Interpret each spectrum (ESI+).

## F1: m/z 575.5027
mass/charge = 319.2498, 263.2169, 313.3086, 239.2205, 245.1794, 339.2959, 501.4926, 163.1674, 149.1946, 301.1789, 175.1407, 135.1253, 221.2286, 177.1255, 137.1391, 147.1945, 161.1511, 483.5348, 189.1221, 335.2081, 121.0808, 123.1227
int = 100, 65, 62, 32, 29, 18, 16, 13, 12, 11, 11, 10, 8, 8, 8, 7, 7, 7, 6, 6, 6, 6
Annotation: Ion formula C37H67O4+; adduct and structure open. This scan alone may not settle the call. Some main peaks are unassigned, so the spectrum may be mixed. It comes off at 27.9 min.

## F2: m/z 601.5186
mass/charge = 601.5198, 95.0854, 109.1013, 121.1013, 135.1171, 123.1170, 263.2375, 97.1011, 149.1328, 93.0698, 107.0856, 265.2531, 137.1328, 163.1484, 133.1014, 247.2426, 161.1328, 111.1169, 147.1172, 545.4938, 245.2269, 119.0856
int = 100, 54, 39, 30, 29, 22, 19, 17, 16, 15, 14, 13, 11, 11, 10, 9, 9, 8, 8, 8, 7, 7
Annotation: Ion formula probably C39H69O4+. It comes off at 27.9 min.
Peaks:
- 601.5198: C39H69O4+ precursor
- 545.4938: C36H65O3+ (C3H4O lost)
- 265.2531: C18H33O+
- 263.2375: C18H31O+
- 247.2426: C18H31+
- 245.2269: C18H29+
- 163.1484: C12H19+
- 161.1328: C12H17+
- 149.1328: C11H17+
- 147.1172: C11H15+
- 137.1328: C10H17+
- 135.1171: C10H15+
- 133.1014: C10H13+
- 123.1170: C9H15+
- 121.1013: C9H13+
- 119.0856: C9H11+
- 111.1169: C8H15+
- 109.1013: C8H13+
- 107.0856: C8H11+
- 97.1011: C7H13+
- 95.0854: C7H11+
- 93.0698: C7H9+

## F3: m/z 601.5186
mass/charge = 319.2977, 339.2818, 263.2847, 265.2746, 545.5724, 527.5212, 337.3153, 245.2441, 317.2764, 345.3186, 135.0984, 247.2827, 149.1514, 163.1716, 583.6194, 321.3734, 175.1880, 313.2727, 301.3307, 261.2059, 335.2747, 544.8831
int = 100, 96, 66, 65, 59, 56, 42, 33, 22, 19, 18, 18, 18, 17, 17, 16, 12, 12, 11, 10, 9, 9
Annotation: Ion formula probably C39H69O4+. This scan alone may not settle the call. It comes off at 27.9 min.

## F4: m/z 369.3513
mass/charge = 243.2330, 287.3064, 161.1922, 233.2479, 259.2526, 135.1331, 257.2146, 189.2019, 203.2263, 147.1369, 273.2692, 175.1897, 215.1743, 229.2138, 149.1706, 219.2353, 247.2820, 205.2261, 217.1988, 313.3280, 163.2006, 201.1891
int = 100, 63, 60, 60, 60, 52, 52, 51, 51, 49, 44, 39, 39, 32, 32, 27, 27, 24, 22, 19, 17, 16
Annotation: Ion formula probably C27H45+. This scan alone may not settle the call. Some main peaks are unassigned, so the spectrum may be mixed. It comes off at 27.9 min.

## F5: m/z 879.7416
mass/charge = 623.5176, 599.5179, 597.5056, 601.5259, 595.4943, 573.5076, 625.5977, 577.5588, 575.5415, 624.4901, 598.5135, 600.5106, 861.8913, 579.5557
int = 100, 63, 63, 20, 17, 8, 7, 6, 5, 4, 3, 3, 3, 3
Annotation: Ion formula C55H100NaO6+; adduct and structure open. This scan alone may not settle the call. It comes off at 27.9 min.

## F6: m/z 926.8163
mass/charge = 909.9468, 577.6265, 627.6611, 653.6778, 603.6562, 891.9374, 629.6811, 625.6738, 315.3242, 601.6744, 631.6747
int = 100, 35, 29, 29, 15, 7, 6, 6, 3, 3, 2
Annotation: Ion formula C59H108NO6+; adduct and structure open. This scan alone may not settle the call. It comes off at 28.0 min.

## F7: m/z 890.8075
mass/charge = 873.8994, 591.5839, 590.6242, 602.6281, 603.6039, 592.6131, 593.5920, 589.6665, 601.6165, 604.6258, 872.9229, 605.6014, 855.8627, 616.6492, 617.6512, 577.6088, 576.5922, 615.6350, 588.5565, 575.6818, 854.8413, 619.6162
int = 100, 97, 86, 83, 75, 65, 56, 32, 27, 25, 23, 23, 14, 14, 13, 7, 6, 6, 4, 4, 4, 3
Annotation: Ion formula probably C56H106NO6+. The selected precursor is its M+2 isotope peak. It comes off at 28.0 min.

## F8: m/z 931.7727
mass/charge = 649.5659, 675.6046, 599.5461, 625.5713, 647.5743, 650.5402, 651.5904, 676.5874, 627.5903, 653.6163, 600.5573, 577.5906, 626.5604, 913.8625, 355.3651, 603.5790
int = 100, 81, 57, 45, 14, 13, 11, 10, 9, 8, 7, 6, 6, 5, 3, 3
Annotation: Ion formula C59H104NaO6+; adduct and structure open. This scan alone may not settle the call. It comes off at 28.0 min.

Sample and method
MS platform: LTQ Velos ETD
Run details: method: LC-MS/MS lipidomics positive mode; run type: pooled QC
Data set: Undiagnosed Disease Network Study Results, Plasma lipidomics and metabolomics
